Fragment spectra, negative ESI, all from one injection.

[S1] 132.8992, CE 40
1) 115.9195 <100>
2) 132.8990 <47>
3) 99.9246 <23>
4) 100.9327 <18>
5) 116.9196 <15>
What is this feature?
Reads as inorganic or metal-containing ion. The spectrum may be mixed. Eluted at 426 s.

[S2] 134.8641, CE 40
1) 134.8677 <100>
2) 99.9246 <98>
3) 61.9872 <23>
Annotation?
Reads as inorganic or metal-containing ion. This scan alone may not settle the call. The spectrum may be mixed. Eluted at 426 s.

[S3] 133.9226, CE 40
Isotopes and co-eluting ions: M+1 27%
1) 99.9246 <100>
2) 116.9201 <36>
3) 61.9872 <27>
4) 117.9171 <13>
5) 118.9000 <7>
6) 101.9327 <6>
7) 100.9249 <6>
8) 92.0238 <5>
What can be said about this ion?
Reads as inorganic or metal-containing ion. Eluted at 427 s.

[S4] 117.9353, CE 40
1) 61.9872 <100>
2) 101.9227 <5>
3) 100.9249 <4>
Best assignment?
Reads as inorganic or metal-containing ion. The spectrum may be mixed. Eluted at 428 s.

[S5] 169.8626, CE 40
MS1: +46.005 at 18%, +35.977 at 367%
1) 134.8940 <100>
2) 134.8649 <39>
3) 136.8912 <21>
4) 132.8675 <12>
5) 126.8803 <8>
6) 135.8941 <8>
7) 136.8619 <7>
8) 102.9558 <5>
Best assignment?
Reads as inorganic or metal-containing ion. Eluted at 428 s.

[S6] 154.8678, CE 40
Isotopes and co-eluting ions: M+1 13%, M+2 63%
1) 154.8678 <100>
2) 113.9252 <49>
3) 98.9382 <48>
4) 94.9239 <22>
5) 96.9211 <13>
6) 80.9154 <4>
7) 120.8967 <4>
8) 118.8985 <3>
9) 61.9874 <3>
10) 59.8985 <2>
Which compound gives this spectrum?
Reads as inorganic or metal-containing ion. Eluted at 429 s.

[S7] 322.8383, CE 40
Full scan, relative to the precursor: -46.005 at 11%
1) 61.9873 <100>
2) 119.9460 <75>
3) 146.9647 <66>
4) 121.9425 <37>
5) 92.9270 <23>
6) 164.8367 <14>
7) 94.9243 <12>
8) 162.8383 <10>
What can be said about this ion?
Reads as inorganic or metal-containing ion. Eluted at 429 s.

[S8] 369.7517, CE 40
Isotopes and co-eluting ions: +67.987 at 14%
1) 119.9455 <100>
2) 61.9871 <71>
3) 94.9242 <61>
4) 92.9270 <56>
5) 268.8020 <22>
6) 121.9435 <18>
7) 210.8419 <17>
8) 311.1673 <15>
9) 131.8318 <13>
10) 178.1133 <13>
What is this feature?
Reads as inorganic or metal-containing ion. Eluted at 430 s.

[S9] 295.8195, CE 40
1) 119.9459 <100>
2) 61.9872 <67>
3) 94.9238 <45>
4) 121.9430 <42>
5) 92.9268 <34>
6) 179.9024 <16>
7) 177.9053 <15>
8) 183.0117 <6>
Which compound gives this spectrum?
Reads as inorganic or metal-containing ion. Eluted at 431 s.

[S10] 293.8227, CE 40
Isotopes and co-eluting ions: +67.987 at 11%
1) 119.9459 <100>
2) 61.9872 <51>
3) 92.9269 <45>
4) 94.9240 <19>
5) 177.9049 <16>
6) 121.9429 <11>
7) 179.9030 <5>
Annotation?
Reads as inorganic or metal-containing ion. Eluted at 432 s.

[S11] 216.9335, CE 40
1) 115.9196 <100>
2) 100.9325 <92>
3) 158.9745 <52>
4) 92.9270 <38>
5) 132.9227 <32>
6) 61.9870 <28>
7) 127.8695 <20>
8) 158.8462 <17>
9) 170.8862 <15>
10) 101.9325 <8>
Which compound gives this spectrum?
Reads as inorganic or metal-containing ion. Eluted at 432 s.

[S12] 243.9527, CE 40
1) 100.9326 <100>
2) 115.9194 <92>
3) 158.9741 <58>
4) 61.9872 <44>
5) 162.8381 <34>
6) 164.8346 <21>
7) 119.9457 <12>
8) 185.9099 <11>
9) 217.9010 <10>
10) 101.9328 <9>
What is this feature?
Reads as inorganic or metal-containing ion. Eluted at 432 s.

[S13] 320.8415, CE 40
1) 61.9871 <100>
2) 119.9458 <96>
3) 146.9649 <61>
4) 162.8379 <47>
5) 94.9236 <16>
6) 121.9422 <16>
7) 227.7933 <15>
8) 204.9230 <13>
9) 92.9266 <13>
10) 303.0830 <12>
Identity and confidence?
Reads as inorganic or metal-containing ion. Eluted at 432 s.

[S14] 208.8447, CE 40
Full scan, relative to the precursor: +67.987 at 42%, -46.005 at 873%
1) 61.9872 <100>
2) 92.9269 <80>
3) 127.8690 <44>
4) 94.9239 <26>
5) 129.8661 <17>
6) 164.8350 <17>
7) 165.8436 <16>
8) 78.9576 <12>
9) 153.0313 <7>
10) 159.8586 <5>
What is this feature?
Reads as inorganic or metal-containing ion. Eluted at 432 s.

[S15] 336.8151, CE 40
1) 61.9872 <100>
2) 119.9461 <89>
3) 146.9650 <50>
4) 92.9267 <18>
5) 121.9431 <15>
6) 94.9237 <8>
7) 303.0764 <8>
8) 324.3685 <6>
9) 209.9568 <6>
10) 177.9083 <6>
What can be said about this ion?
Reads as inorganic or metal-containing ion. Eluted at 433 s.

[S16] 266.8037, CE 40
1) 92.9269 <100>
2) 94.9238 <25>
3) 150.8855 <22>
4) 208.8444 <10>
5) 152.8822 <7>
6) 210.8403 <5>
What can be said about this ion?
Reads as inorganic or metal-containing ion. Eluted at 433 s.

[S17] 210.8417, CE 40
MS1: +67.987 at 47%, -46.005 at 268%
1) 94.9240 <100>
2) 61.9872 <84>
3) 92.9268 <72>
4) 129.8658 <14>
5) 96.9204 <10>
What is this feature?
Reads as inorganic or metal-containing ion. Eluted at 433 s.

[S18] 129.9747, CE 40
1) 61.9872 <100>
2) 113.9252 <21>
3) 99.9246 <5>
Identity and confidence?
Reads as inorganic or metal-containing ion. Eluted at 433 s.

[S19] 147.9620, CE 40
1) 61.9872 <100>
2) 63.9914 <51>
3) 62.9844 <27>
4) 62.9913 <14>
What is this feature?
Reads as inorganic or metal-containing ion. Eluted at 433 s.

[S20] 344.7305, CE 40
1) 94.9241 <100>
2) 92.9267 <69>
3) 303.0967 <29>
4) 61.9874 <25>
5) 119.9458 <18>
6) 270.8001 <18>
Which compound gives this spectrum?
Reads as inorganic or metal-containing ion. Eluted at 434 s.

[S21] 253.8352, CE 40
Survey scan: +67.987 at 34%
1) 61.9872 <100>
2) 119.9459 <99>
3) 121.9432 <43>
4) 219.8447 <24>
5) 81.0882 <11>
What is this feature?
Reads as inorganic or metal-containing ion. Eluted at 434 s.

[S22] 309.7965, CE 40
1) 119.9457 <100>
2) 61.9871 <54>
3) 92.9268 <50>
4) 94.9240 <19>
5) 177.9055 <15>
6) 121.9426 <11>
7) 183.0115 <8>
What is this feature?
Reads as inorganic or metal-containing ion. Eluted at 434 s.

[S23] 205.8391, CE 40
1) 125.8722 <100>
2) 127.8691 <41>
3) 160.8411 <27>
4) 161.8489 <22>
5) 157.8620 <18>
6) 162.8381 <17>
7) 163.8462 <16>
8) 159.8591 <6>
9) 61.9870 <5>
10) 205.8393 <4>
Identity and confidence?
Reads as inorganic or metal-containing ion. Eluted at 434 s.

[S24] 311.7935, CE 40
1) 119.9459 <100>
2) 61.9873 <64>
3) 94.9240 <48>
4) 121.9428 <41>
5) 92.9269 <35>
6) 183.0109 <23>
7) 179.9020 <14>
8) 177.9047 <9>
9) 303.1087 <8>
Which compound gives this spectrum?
Reads as inorganic or metal-containing ion. Eluted at 434 s.

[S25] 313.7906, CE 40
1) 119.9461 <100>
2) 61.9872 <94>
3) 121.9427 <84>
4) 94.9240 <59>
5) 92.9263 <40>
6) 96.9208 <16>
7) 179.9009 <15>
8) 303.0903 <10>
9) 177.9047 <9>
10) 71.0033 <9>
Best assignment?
Reads as inorganic or metal-containing ion. Eluted at 434 s.

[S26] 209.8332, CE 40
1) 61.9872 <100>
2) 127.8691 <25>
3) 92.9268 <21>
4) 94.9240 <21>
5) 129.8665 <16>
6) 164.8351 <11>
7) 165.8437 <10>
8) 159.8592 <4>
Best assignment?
Reads as inorganic or metal-containing ion. The spectrum may be mixed. Eluted at 434 s.

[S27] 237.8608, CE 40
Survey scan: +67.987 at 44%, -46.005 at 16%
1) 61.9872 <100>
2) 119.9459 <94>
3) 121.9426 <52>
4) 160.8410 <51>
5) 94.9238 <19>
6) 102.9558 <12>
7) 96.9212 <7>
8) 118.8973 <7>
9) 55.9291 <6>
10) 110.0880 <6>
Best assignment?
Reads as inorganic or metal-containing ion. Eluted at 435 s.

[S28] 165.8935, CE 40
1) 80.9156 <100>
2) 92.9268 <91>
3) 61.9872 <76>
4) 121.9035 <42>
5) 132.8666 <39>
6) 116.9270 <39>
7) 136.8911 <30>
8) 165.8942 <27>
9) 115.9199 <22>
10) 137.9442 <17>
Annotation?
Reads as inorganic or metal-containing ion. Eluted at 435 s.

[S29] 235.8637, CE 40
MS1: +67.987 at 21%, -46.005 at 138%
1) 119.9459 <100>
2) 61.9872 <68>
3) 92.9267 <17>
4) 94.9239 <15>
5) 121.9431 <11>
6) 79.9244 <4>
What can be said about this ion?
Reads as inorganic or metal-containing ion. Eluted at 435 s.

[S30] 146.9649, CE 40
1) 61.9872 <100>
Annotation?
Reads as inorganic or metal-containing ion. This scan alone may not settle the call. Eluted at 435 s.

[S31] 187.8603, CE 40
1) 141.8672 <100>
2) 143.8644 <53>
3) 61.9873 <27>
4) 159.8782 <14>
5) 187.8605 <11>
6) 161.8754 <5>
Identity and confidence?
Reads as inorganic or metal-containing ion. Eluted at 435 s.

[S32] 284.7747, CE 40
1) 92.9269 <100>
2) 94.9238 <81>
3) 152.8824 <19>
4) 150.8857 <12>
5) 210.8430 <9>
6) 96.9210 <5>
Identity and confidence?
Reads as inorganic or metal-containing ion. Eluted at 435 s.

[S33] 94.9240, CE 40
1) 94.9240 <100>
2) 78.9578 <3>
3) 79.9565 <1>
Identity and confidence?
Reads as inorganic or metal-containing ion. This scan alone may not settle the call. Eluted at 436 s.

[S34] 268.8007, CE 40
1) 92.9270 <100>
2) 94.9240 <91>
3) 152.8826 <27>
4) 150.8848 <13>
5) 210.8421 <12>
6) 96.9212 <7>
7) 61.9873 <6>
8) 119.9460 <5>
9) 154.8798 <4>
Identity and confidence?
Reads as inorganic or metal-containing ion. Eluted at 436 s.

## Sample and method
Species: Homo sapiens
MS platform: Thermo Q Exactive HF-X Orbitrap
Study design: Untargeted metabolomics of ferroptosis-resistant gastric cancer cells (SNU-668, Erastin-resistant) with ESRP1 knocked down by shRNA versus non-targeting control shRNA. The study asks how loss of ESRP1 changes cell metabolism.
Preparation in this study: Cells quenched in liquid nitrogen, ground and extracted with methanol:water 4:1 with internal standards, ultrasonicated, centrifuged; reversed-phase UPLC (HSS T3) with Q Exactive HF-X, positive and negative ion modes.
Sample: material: gastric cancer cells; strain: SNU-668 Erastin-resistant; method: negative ion mode; genotype: non-targeting control shRNA
Study: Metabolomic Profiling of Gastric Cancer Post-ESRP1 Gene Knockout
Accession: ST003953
